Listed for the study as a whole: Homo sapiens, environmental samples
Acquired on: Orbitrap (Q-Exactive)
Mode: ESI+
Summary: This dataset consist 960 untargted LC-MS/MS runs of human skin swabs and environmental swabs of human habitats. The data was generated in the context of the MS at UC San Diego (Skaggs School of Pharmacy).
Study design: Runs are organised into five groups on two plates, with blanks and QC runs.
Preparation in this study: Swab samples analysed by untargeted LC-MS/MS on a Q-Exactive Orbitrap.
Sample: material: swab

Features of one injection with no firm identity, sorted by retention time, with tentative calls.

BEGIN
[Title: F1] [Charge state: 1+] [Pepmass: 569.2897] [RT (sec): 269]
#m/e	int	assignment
81.071	59	C6H9+
83.086	62	C6H11+
89.060	117	C4H9O2+
95.086	61	C7H11+
97.102	81	C7H13+
99.044	71	C5H7O2+
107.086	70	C8H11+
109.102	58	C8H13+
125.096	148	C8H13O+
133.086	74
183.101	68
189.115	69
211.094	61	C9H16NaO4+
213.115	52
227.127	114	C12H19O4+
381.188	123	C18H30NaO7+
409.228	53
569.293	999	C27H46NaO11+ precursor
END
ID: Tentative composition C27H46NaO11+. Another ion of the same compound would help confirm this.

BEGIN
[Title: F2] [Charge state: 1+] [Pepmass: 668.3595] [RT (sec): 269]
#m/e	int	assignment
87.045	23	C4H7O2+
89.060	66	C4H9O2+
97.102	33	C7H13+
107.086	26	C8H11+
125.096	67	C8H13O+
133.086	41
189.112	35	C9H17O4+
196.133	49	C11H18NO2+
211.094	67	C9H16NaO4+
214.144	49	C11H20NO3+
227.127	72	C10H20NaO4+
236.125	25	C11H19NNaO3+
254.136	531	C11H21NNaO4+
255.139	68
437.214	68	C21H34NaO8+
480.257	172	C23H39NNaO8+
481.259	52
668.361	999	C32H55NNaO12+ precursor
END
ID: C32H55NNaO12+; most likely C32H55NO12 as [M+Na]+. No structure assigned. Another ion of the same compound would help confirm this.

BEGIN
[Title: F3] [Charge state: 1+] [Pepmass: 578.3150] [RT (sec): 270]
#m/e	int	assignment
89.060	85	C4H9O2+
97.102	205	C7H13+
101.060	94	C5H9O2+
107.086	102	C8H11+
111.044	86	C6H7O2+
125.096	388	C8H13O+
171.102	90	C9H15O3+
185.081	110	C9H13O4+
189.112	389	C9H17O4+
213.112	88	C11H17O4+
227.128	999	C12H19O4+
228.131	168
245.138	185	C12H21O5+
373.185	269	C18H29O8+
397.222	341	C21H33O7+
398.224	97
415.232	320	C21H35O8+
416.236	89
END
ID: Tentative composition C27H48NO12+.

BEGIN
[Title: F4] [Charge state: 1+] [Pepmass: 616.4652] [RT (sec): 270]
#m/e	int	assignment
81.070	122	C6H9+
83.086	151	C6H11+
89.060	522	C4H9O2+
97.102	236	C7H13+
107.086	131	C8H11+
115.076	108	C6H11O2+
117.091	999	C6H13O2+
125.096	317	C8H13O+
133.086	352
139.075	148	C8H11O2+
175.133	405	C9H19O3+
189.112	236	C9H17O4+
196.133	131	C11H18NO2+
198.149	210	C11H20NO2+
214.144	179	C11H20NO3+
227.128	444	C12H19O4+
233.175	160	C12H25O4+
245.138	113	C12H21O5+
END
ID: Tentative composition C30H66NO11+.

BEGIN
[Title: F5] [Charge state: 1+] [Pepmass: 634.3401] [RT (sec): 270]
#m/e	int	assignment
83.086	122	C6H11+
97.102	215	C7H13+
107.086	99	C8H11+
111.081	109	C7H11O+
125.096	425	C8H13O+
139.075	340	C8H11O2+
167.070	236	C9H11O3+
171.102	105	C9H15O3+
175.096	100	C8H15O4+
189.112	427	C9H17O4+
213.112	185	C11H17O4+
227.128	999	C12H19O4+
228.131	107
245.138	181	C12H21O5+
397.222	155	C21H33O7+
411.200	233
415.232	284	C21H35O8+
581.293	149
END
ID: Tentative composition C30H52NO13+.

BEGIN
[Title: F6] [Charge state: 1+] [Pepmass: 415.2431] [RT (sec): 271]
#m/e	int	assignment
81.070	348	C6H9+
83.086	421	C6H11+
93.070	296	C7H9+
97.102	549	C7H13+
98.985	288	H4O4P+
99.045	282	C5H7O2+
101.098	303
107.086	359	C8H11+
125.096	999	C8H13O+
143.010	564	C2H8O5P+
189.115	419
199.073	611	C6H16O5P+
227.128	315	C12H19O4+
243.099	531	C8H20O6P+
253.184	303
297.146	305	C12H26O6P+
335.221	679
415.245	332	C18H40O8P+ precursor
END
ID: [M+H]+ of C18H39O8P; probably bis(2-butoxyethyl) 2-(3-hydroxybutoxy)ethyl phosphate, CCCCOCCOP(=O)(OCCOCCCC)OCCOCCC(C)O or a near isomer.
Ranked candidates for C18H39O8P [M+H]+: 18% bis(2-butoxyethyl) 2-(3-hydroxybutoxy)ethyl phosphate, CCCCOCCOP(=O)(OCCOCCCC)OCCOCCC(C)O | 11% bis(2-butoxyethyl) 2-(4-hydroxybutoxy)ethyl phosphate, CCCCOCCOP(=O)(OCCOCCCC)OCCOCCCCO | 71% something else

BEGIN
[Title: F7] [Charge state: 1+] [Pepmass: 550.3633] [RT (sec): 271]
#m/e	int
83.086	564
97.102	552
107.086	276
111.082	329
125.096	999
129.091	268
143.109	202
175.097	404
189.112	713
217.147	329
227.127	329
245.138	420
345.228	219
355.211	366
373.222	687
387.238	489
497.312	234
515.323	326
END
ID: Fragments with one fitting formula: 129.091 C7H13O2+, 107.086 C8H11+, 97.102 C7H13+, 83.086 C6H11+.

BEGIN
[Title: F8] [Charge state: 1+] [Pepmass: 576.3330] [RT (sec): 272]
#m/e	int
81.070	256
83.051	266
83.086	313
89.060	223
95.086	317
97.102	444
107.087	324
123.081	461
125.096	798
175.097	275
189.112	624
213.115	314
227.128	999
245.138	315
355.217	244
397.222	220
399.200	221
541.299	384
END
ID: Losses from the precursor: H2O + NH3 to 541.299. Fragments with one fitting formula: 97.102 C7H13+, 95.086 C7H11+, 89.060 C4H9O2+, 83.086 C6H11+, 81.070 C6H9+. Possible markers: 89.060 (polyethylene glycol unit).

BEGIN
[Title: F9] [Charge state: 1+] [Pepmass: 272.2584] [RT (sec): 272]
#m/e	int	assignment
85.102	15	C6H13+
104.071	219	C4H10NO2+
105.074	11
254.248	5
272.258	999	C16H34NO2+ precursor
END
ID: [M+H]+ of C16H33NO2; probably 2-(Dodecyldimethylammonio)acetate, CCCCCCCCCCCC[N+](C)(C)CC(=O)[O-] or a near isomer.
Ranked candidates for C16H33NO2 [M+H]+: 79% 2-(Dodecyldimethylammonio)acetate, CCCCCCCCCCCC[N+](C)(C)CC(=O)[O-] | 21% something else

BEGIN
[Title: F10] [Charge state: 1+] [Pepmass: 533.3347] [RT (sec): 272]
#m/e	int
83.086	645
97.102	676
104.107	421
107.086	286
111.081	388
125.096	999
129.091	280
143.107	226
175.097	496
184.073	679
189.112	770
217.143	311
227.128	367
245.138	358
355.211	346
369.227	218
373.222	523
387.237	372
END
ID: Fragments with one fitting formula: 125.096 C8H13O+, 111.081 C7H11O+, 107.086 C8H11+, 104.107 C5H14NO+, 97.102 C7H13+, 83.086 C6H11+. Possible markers: 104.107 (choline). Ranked ion formulas (unconfirmed): C26H50N2O7P+ (97% of fragment height).

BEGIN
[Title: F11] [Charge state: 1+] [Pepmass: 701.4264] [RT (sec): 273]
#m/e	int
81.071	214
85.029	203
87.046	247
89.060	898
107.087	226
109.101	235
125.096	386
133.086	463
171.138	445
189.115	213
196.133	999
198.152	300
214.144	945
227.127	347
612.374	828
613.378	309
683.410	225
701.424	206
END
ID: Tentative composition C40H61O10+.

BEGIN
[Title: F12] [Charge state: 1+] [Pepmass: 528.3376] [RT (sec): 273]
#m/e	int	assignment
85.029	999	C4H5O2+
86.032	50
87.045	148	C4H7O2+
89.060	114	C4H9O2+
91.039	70	C3H7O3+
97.029	255	C5H5O2+
97.102	44	C7H13+
99.045	82	C5H7O2+
107.086	44	C8H11+
109.029	85	C6H5O2+
109.102	39
125.096	58	C8H13O+
127.039	414	C6H7O3+
133.086	92
145.050	660	C6H9O4+
146.053	50
163.060	133	C6H11O5+
447.347	42
END
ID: Tentatively CCCCCCCCCCCCOC1OC(CO)C(OC2OC(CO)C(O)C(O)C2O)C(O)C1O or a related isomer (C24H46O11, [M+NH4]+).
Ranked candidates for C24H46O11 [M+NH4]+: 6% CCCCCCCCCCCCOC1OC(COC2OC(CO)C(O)C(O)C2O)C(O)C(O)C1O | 4% CCCCCCCCCCCCOC1OC(CO)C(OC2OC(CO)C(O)C(O)C2O)C(O)C1O | 90% something else

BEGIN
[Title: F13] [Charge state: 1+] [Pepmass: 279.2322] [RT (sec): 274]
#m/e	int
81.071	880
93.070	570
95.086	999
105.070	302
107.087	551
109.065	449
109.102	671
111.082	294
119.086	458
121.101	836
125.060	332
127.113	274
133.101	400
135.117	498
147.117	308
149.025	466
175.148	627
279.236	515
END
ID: Ranked ion formulas (unconfirmed): C18H31O2+ (74% of fragment height). Under C18H31O2+: assigned ions: 175.148 C13H19+, 147.117 C11H15+, 135.117 C10H15+, 125.060 C7H9O2+, 121.101 C9H13+, 119.086 C9H11+, 109.102 C8H13+, 109.065 C7H9O+, 105.070 C8H9+, 95.086 C7H11+, 93.070 C7H9+, 81.071 C6H9+.

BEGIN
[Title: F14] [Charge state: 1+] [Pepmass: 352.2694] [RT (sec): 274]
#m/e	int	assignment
81.034	36
81.070	47	C6H9+
85.029	999	C4H5O2+
86.032	51
91.039	68	C3H7O3+
93.070	59	C7H9+
95.086	51	C7H11+
97.029	250	C5H5O2+
99.045	58	C5H7O2+
107.086	41	C8H11+
109.029	86	C6H5O2+
109.101	40
127.039	342	C6H7O3+
145.049	509	C6H9O4+
146.053	35
163.060	48	C6H11O5+
180.086	41	C6H14NO5+
268.125	42
END
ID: Tentatively 2-(hydroxymethyl)-6-undecoxyoxane-3,4,5-triol, CCCCCCCCCCCOC1OC(CO)C(O)C(O)C1O or a related isomer (C17H34O6, [M+NH4]+).
Ranked candidates for C17H34O6 [M+NH4]+: 33% 2-(hydroxymethyl)-6-undecoxyoxane-3,4,5-triol, CCCCCCCCCCCOC1OC(CO)C(O)C(O)C1O | 67% something else

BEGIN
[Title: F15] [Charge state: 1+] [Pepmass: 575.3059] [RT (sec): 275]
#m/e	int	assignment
83.086	362	C6H11+
97.102	295	C7H13+
111.081	220	C7H11O+
125.096	484	C8H13O+
139.075	176	C8H11O2+
143.070	152	C7H11O3+
153.091	155	C9H13O2+
157.086	180	C8H13O3+
175.096	383	C8H15O4+
189.112	447	C9H17O4+
213.112	670	C11H17O4+
227.128	999	C12H19O4+
228.131	158
369.190	169	C19H29O7+
383.206	236	C20H31O7+
387.201	301	C19H31O8+
401.217	259	C20H33O8+
539.284	186	C28H43O10+ (loss of 2 H2O)
END
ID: Tentative composition C28H47O12+.

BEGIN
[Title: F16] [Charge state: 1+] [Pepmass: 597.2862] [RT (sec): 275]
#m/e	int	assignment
83.086	30	C6H11+
89.060	25	C4H9O2+
97.102	30	C7H13+
111.081	22	C7H11O+
125.096	51	C8H13O+
175.097	21	C8H15O4+
183.063	38	C7H12NaO4+
189.112	36	C9H17O4+
197.078	96	C8H14NaO4+
211.094	130	C9H16NaO4+
213.112	54	C11H17O4+
227.128	67	C12H19O4+
409.183	154	C19H30NaO8+
410.186	39
423.198	122	C20H32NaO8+
424.201	27
437.214	52	C21H34NaO8+
597.287	999	C28H46NaO12+ precursor
END
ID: Tentative composition C28H46NaO12+.

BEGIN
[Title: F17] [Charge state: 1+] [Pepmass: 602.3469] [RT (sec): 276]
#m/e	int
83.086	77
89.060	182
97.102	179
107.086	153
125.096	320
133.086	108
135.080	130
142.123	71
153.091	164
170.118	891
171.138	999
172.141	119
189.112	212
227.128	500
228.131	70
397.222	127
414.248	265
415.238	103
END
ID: Fragments with one fitting formula: 107.086 C8H11+, 97.102 C7H13+, 89.060 C4H9O2+, 83.086 C6H11+. Possible markers: 89.060 (polyethylene glycol unit). Ranked ion formulas (unconfirmed): C30H53NO9P+ (90% of fragment height).

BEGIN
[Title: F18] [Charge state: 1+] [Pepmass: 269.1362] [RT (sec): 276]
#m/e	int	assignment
81.070	159	C6H9+
83.086	68	C6H11+
85.065	103	C5H9O+
93.071	145
95.086	143	C7H11+
99.082	92
107.086	108	C8H11+
109.102	113	C8H13+
121.101	92	C9H13+
133.101	69
135.119	76
149.133	73	C11H17+
159.119	76
165.127	78	C11H17O+
240.232	167
251.201	81
252.202	79
269.136	999	C12H22NaO5+ precursor
END
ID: Tentative composition C12H22NaO5+.

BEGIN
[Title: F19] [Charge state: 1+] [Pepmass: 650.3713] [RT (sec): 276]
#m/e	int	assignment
83.086	251	C6H11+
89.060	341	C4H9O2+
95.086	215	C7H11+
97.102	346	C7H13+
107.086	264	C8H11+
109.102	240	C8H13+
125.096	526	C8H13O+
133.086	201
133.101	230
189.112	591	C9H17O4+
213.112	365	C11H17O4+
227.128	999	C12H19O4+
228.131	192
245.137	254
253.143	183
427.231	299	C22H35O8+
445.244	197	C22H37O9+
615.336	190	C31H51O12+ (loss of H2O + NH3)
END
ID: Tentative composition C31H56NO13+. A better scan would help confirm this.

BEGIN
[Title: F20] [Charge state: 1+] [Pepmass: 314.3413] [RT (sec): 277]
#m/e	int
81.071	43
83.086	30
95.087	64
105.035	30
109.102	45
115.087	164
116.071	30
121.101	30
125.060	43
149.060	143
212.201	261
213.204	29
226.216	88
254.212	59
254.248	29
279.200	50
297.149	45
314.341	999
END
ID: The ion is C20H44NO+. A better scan would help confirm this.

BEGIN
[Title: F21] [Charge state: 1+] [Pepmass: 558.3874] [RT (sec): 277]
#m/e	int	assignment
83.086	19
87.045	21
89.060	140	C4H9O2+
95.086	21
97.103	19
99.046	22
107.086	22
109.102	21
123.081	18
125.096	44	C8H13O+
127.112	18
133.086	93
143.107	19
171.138	999	C10H19O2+
172.141	124
177.112	25
189.115	19
227.128	26
END
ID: Tentative composition C26H56NO11+. A better scan would help confirm this.
Ranked candidates for C26H52O11 [M+NH4]+: 46% CCCCCCCC(=O)OCCOCCOCCOCCOCCOCCOCCOCCOCCO | 3% CCCCC(CC)C(=O)OCCOCCOCCOCCOCCOCCOCCOCCOCCO | 51% something else

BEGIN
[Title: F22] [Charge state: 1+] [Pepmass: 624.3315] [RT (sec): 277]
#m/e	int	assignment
83.086	71	C6H11+
89.060	275	C4H9O2+
95.086	92	C7H11+
97.102	137	C7H13+
107.087	127
109.102	94	C8H13+
111.081	74	C7H11O+
123.082	77
125.096	239	C8H13O+
133.086	180
171.140	72
189.112	158	C9H17O4+
210.113	351	C11H16NO3+
211.097	97	C11H15O4+
227.127	241	C12H19O4+
436.231	139	C21H35NNaO7+
437.227	129
624.335	999	C30H51NNaO11+ precursor
END
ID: C30H51NNaO11+; most likely C30H51NO11 as [M+Na]+. No structure assigned. A better scan would help confirm this.

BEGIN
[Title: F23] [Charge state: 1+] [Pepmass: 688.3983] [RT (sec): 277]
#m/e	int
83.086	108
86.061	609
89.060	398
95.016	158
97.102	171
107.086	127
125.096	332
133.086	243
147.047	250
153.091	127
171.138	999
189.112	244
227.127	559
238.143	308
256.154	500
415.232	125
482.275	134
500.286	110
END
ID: Fragments with one fitting formula: 107.086 C8H11+, 97.102 C7H13+, 89.060 C4H9O2+, 86.061 C4H8NO+, 83.086 C6H11+. Possible markers: 89.060 (polyethylene glycol unit).

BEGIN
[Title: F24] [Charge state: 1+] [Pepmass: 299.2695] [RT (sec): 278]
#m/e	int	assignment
81.071	39
83.086	40
86.061	164	C4H8NO+
95.086	55	C7H11+
97.102	35
99.092	582	C5H11N2+
100.094	29
109.101	36
117.102	190	C5H13N2O+
125.096	28
133.065	26
145.101	87	C11H13+
231.054	33
240.232	999	C15H30NO+ (loss of C2H5NO)
245.070	33
254.247	88	C16H32NO+ (loss of CH3NO)
256.227	28
299.270	490	C17H35N2O2+ precursor
END
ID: Tentative composition C17H35N2O2+. A better scan would help confirm this.

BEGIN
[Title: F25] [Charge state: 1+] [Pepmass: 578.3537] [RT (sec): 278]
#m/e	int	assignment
83.086	549	C6H11+
97.102	594	C7H13+
111.081	330	C7H11O+
125.096	956	C8H13O+
157.086	257	C8H13O3+
171.101	227	C9H15O3+
175.096	619	C8H15O4+
189.112	966	C9H17O4+
213.112	586	C11H17O4+
227.128	999	C12H19O4+
245.138	358	C12H21O5+
355.211	475	C19H31O6+
369.227	309	C20H33O6+
373.222	547	C19H33O7+
387.237	378	C20H35O7+
401.217	412	C20H33O8+
525.305	402	C28H45O9+ (loss of 2 H2O + NH3)
543.316	394	C28H47O10+ (loss of H2O + NH3)
END
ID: Tentative composition C28H52NO11+.
